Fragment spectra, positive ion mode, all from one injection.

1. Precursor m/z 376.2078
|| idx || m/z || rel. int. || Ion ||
|| 1 || 98.0962 || 0.104 || C6H12N+ ||
|| 2 || 116.0702 || 0.164 || C5H10NO2+ ||
|| 3 || 128.0700 || 0.144 || C6H10NO2+ ||
|| 4 || 141.1371 || 0.096 || C8H17N2+ ||
|| 5 || 146.0819 || 0.130 || C6H12NO3+ ||
|| 6 || 169.1336 || 0.205 || C9H17N2O+ ||
|| 7 || 173.0902 || 0.113 ||  ||
|| 8 || 199.1073 || 0.449 || C9H15N2O3+ (C7H15NO4 lost) ||
|| 9 || 215.1396 || 0.148 || C10H19N2O3+ (C6H11NO4 lost) ||
|| 10 || 216.1228 || 0.259 || C10H18NO4+ (C6H12N2O3 lost) ||
|| 11 || 241.1554 || 0.163 || C12H21N2O3+ (C4H9NO4 lost) ||
|| 12 || 245.1124 || 1.000 || C10H17N2O5+ (C6H13NO2 lost) ||
|| 13 || 293.1498 || 0.114 || C15H21N2O4+ (CH9NO3 lost) ||
|| 14 || 376.2050 || 0.129 || C16H30N3O7+ (precursor) ||
Best ion formula, uncertain: C16H30N3O7+. Another ion of the same compound would help confirm this. tR 0.8 min.

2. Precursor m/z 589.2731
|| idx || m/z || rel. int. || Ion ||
|| 1 || 110.0713 || 0.244 || C5H8N3+ ||
|| 2 || 155.0925 || 0.149 || C6H11N4O+ ||
|| 3 || 191.0820 || 0.234 || C10H11N2O2+ ||
|| 4 || 213.1216 || 0.163 ||  ||
|| 5 || 266.1260 || 0.288 ||  ||
|| 6 || 318.1539 || 0.169 ||  ||
|| 7 || 346.1499 || 1.000 ||  ||
|| 8 || 347.1543 || 0.189 ||  ||
|| 9 || 363.1774 || 0.635 ||  ||
|| 10 || 446.2153 || 0.472 ||  ||
|| 11 || 474.2106 || 0.734 ||  ||
|| 12 || 475.2107 || 0.178 ||  ||
|| 13 || 572.2477 || 0.174 || C26H34N7O8+ (NH3 lost) ||
|| 14 || 589.2744 || 0.709 || C26H37N8O8+ (precursor) ||
C26H37N8O8+; most likely C26H36N8O8 as [M+H]+. No structure assigned. tR 1.0 min.
Candidates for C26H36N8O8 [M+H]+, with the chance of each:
14% NC(=O)CCC(NC(=O)C(Cc1cnc[nH]1)NC(=O)C1CCCN1C(=O)C1CCC(=O)N1)C(=O)N1CCCC1C(=O)O (in silico)
86% other

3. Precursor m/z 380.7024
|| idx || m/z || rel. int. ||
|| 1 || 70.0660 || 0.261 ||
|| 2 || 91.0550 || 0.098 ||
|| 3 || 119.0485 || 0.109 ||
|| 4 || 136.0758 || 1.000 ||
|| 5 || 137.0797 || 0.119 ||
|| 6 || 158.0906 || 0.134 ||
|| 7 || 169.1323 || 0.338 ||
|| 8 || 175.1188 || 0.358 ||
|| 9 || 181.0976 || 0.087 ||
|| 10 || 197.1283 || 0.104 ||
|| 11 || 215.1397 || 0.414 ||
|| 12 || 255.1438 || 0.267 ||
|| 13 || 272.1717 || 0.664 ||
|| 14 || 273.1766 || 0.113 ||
By mass alone: 91.0550 C7H7+, 70.0660 C4H8N+. Possible markers: 70.0660 (proline immonium). Formula: undetermined. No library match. tR 2.8 min.

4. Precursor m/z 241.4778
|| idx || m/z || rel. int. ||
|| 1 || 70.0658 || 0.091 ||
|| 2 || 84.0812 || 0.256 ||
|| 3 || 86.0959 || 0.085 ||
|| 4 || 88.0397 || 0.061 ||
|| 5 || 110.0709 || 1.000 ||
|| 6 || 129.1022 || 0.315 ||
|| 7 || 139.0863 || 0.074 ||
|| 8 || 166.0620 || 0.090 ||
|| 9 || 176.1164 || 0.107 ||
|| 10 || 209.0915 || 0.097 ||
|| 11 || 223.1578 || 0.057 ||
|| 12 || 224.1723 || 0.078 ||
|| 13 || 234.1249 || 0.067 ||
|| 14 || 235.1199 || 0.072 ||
Formula: undetermined. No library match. tR 2.9 min.

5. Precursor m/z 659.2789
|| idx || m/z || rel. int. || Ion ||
|| 1 || 147.0765 || 0.424 || C5H11N2O3+ ||
|| 2 || 159.0913 || 1.000 || C10H11N2+ ||
|| 3 || 184.1087 || 0.356 || C8H14N3O2+ ||
|| 4 || 256.1447 || 0.373 || C15H18N3O+ ||
|| 5 || 284.1399 || 0.393 || C16H18N3O2+ ||
|| 6 || 294.1234 || 0.533 || C17H16N3O2+ ||
|| 7 || 381.1566 || 0.395 ||  ||
|| 8 || 398.1823 || 0.757 ||  ||
|| 9 || 399.1678 || 0.511 ||  ||
|| 10 || 431.1551 || 0.321 ||  ||
|| 11 || 448.1836 || 0.316 ||  ||
|| 12 || 513.2083 || 0.397 ||  ||
|| 13 || 545.2343 || 0.648 ||  ||
|| 14 || 659.2795 || 0.868 || C29H39N8O10+ (precursor) ||
[M+H]+ of C29H38N8O10; probably NC(=O)CCC(NC(=O)C(CC(=O)O)NC(=O)C(Cc1c[nH]c2ccccc12)NC(=O)C1CCCN1C(=O)C(N)CC(N)=O)C(=O)O or a near isomer. Likely class: Polypeptides. tR 3.1 min.
Candidates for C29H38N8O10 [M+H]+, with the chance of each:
71% NC(=O)CCC(NC(=O)C(CC(=O)O)NC(=O)C(Cc1c[nH]c2ccccc12)NC(=O)C1CCCN1C(=O)C(N)CC(N)=O)C(=O)O
29% other

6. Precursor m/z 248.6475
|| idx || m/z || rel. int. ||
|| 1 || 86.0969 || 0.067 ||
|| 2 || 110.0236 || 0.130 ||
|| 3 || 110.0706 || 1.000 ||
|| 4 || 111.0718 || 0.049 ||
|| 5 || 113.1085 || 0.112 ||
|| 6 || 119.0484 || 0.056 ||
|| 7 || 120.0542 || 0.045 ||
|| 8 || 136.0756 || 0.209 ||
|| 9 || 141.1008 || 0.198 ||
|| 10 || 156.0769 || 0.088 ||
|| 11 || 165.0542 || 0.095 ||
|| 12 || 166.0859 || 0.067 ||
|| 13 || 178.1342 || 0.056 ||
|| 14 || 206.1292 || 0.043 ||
Formula: undetermined. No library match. tR 3.3 min.

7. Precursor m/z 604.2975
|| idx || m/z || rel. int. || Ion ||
|| 1 || 136.0751 || 0.480 || C8H10NO+ ||
|| 2 || 169.1330 || 0.559 || C9H17N2O+ ||
|| 3 || 197.1278 || 0.547 || C10H17N2O2+ ||
|| 4 || 227.1024 || 0.769 || C10H15N2O4+ ||
|| 5 || 233.1281 || 0.636 || C13H17N2O2+ ||
|| 6 || 261.1228 || 1.000 || C14H17N2O3+ ||
|| 7 || 262.1256 || 0.165 ||  ||
|| 8 || 326.1711 || 0.866 || C15H24N3O5+ ||
|| 9 || 360.1909 || 0.383 || C19H26N3O4+ ||
|| 10 || 441.2342 || 0.344 ||  ||
|| 11 || 461.2390 || 0.206 ||  ||
|| 12 || 489.2339 || 0.809 || C24H33N4O7+ (C5H9NO2 lost) ||
|| 13 || 490.2375 || 0.269 ||  ||
|| 14 || 604.2958 || 0.738 || C29H42N5O9+ (precursor) ||
[M+H]+ of C29H41N5O9; probably beta-casochemotide-1, CC(C)C(NC(=O)C1CCCN1C(=O)C(N)Cc1ccc(O)cc1)C(=O)NC(CCC(=O)O)C(=O)N1CCCC1C(=O)O or a near isomer. Likely class: Polypeptides. tR 3.4 min.
Candidates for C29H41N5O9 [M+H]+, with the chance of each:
74% beta-casochemotide-1, CC(C)C(NC(=O)C1CCCN1C(=O)C(N)Cc1ccc(O)cc1)C(=O)NC(CCC(=O)O)C(=O)N1CCCC1C(=O)O
26% other

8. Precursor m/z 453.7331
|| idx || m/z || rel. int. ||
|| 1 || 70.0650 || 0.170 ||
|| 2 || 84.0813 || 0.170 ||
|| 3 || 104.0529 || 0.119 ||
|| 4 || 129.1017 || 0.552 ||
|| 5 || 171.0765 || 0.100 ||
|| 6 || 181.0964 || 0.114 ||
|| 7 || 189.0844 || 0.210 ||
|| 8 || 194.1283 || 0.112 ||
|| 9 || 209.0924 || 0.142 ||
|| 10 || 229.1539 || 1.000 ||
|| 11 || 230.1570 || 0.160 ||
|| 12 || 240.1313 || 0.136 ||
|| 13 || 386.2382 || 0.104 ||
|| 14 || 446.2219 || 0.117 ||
By mass alone: 84.0813 C5H10N+, 70.0650 C4H8N+. Possible markers: 84.0813 (lysine or pipecolate immonium), 70.0650 (proline immonium). Formula: undetermined. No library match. tR 3.4 min.

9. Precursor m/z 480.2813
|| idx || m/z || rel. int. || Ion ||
|| 1 || 70.0658 || 0.083 || C4H8N+ ||
|| 2 || 127.0850 || 0.153 ||  ||
|| 3 || 155.0810 || 1.000 || C7H11N2O2+ ||
|| 4 || 156.0829 || 0.100 ||  ||
|| 5 || 173.1269 || 0.171 ||  ||
|| 6 || 183.1490 || 0.495 || C10H19N2O+ ||
|| 7 || 201.1227 || 0.084 || C9H17N2O3+ ||
|| 8 || 211.1430 || 0.098 || C11H19N2O2+ ||
|| 9 || 240.1703 || 0.212 || C12H22N3O2+ ||
|| 10 || 252.1331 || 0.246 || C12H18N3O3+ ||
|| 11 || 268.1646 || 0.107 || C13H22N3O3+ ||
|| 12 || 337.2236 || 0.534 || C17H29N4O3+ (C6H9NO3 lost) ||
|| 13 || 338.2267 || 0.166 ||  ||
|| 14 || 365.2166 || 0.226 || C18H29N4O4+ (C5H9NO2 lost) ||
Tentatively CCC(C)C(NC(=O)C1CCCN1C(=O)CNC(=O)C1CCCN1)C(=O)N1CCCC1C(=O)O or a related isomer (C23H37N5O6, [M+H]+). Likely class: Polypeptides. tR 3.5 min.
Candidates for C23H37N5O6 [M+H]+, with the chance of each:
55% CCC(C)C(NC(=O)C1CCCN1C(=O)CNC(=O)C1CCCN1)C(=O)N1CCCC1C(=O)O
3% CC(C)CC(NC(=O)C1CCCN1C(=O)CNC(=O)C1CCCN1)C(=O)N1CCCC1C(=O)O (in silico)
42% other

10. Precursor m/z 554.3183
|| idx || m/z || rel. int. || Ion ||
|| 1 || 70.0662 || 0.160 || C4H8N+ ||
|| 2 || 132.1014 || 0.225 || C6H14NO2+ ||
|| 3 || 169.1331 || 0.795 || C9H17N2O+ ||
|| 4 || 197.1280 || 0.603 || C10H17N2O2+ ||
|| 5 || 198.1254 || 0.134 ||  ||
|| 6 || 209.0917 || 0.262 || C10H13N2O3+ ||
|| 7 || 213.1231 || 0.723 || C10H17N2O3+ ||
|| 8 || 226.1176 || 0.186 || C10H16N3O3+ ||
|| 9 || 229.1538 || 1.000 || C11H21N2O3+ ||
|| 10 || 230.1577 || 0.130 ||  ||
|| 11 || 326.1718 || 0.665 || C15H24N3O5+ ||
|| 12 || 340.1874 || 0.151 || C16H26N3O5+ ||
|| 13 || 407.1930 || 0.173 ||  ||
|| 14 || 554.3205 || 0.278 || C26H44N5O8+ (precursor) ||
C26H44N5O8+; most likely C26H43N5O8 as [M+H]+. No structure assigned. Likely class: Polypeptides. A better scan would help confirm this. tR 3.5 min.

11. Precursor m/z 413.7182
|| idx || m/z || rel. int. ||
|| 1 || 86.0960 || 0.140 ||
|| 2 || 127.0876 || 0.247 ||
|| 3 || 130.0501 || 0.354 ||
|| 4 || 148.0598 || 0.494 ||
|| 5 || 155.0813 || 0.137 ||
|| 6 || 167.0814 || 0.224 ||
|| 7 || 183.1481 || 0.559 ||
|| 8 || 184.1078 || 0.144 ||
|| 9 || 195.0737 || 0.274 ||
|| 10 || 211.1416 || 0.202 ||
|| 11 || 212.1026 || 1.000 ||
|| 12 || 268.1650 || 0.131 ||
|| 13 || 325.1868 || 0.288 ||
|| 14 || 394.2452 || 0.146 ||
By mass alone: 130.0501 C5H8NO3+, 127.0876 C6H11N2O+, 86.0960 C5H12N+. Formula: undetermined. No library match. tR 3.6 min.

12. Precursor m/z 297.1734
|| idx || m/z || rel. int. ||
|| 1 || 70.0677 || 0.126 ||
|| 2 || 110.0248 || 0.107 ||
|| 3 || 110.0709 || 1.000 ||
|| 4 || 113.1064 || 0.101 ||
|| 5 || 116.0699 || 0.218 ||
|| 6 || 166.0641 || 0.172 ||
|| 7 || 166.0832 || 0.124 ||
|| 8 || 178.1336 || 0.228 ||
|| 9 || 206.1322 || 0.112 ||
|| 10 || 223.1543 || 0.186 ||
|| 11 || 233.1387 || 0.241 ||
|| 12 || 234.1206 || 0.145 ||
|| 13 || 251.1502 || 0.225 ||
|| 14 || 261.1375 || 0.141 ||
By mass alone: 113.1064 C6H13N2+. Formula: undetermined. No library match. tR 3.7 min.

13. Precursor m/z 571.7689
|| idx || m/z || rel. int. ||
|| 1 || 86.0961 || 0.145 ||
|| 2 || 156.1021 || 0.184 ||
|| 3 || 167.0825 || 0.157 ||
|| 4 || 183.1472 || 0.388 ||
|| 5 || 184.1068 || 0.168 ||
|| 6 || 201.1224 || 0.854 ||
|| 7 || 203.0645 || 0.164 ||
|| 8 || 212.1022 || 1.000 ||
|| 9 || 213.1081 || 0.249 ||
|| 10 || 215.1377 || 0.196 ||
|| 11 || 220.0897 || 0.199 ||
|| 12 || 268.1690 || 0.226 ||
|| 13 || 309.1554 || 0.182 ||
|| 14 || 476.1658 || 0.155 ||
By mass alone: 86.0961 C5H12N+. Formula: undetermined. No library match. tR 3.7 min.

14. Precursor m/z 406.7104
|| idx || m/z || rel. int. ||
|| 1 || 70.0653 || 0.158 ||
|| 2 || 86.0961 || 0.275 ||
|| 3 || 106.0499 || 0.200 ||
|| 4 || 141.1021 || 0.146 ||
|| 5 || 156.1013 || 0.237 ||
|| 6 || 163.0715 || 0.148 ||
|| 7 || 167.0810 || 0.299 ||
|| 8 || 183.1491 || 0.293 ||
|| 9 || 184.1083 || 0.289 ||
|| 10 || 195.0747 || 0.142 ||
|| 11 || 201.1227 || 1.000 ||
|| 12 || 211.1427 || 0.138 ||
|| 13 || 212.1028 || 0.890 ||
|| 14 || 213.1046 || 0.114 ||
By mass alone: 106.0499 C3H8NO3+, 86.0961 C5H12N+, 70.0653 C4H8N+. Possible markers: 86.0961 (leucine or isoleucine immonium), 70.0653 (proline immonium). Formula: undetermined. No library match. tR 3.7 min.

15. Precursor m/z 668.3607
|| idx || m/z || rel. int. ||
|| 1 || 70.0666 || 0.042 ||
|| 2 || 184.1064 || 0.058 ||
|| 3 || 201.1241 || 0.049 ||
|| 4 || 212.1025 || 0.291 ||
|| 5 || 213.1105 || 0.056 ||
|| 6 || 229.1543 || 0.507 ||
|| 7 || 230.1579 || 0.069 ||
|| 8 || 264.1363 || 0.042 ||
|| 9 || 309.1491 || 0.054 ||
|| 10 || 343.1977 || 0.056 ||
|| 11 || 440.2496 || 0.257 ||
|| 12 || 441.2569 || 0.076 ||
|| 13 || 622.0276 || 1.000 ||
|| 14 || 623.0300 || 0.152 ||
C30H50N7O10+; most likely C30H49N7O10 as [M+H]+. No structure assigned. Much of the strong signal is not assigned to this ion. tR 3.8 min.

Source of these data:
Source given for the study: food metagenome
MS platform: maXis
Extract: ethanol
Material: food and beverage
Method: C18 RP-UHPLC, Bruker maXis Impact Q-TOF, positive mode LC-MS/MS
Title: Global Foodomics dataset 3500
